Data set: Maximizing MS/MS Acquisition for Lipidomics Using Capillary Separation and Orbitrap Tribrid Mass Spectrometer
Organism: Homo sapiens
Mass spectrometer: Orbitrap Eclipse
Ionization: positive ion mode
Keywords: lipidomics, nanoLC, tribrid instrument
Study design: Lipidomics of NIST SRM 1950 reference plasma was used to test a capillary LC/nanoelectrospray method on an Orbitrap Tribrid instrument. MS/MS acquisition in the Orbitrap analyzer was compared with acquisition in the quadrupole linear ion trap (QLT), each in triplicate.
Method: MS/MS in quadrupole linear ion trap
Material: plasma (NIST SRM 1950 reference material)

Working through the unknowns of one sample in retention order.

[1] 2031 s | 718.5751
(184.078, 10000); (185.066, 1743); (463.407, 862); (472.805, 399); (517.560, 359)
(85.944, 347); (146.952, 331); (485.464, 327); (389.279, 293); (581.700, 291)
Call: Ion formula probably C40H81NO7P+. Some main peaks are unassigned, so the spectrum may be mixed.

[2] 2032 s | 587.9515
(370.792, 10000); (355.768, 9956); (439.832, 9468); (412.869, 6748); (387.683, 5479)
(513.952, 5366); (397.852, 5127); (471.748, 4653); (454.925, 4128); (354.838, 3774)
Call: Reads as inorganic or metal-containing ion. Confidence 0.65.

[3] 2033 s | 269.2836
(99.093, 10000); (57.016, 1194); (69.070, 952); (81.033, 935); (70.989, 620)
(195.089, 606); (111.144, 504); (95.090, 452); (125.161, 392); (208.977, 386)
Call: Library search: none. No formula scored well.
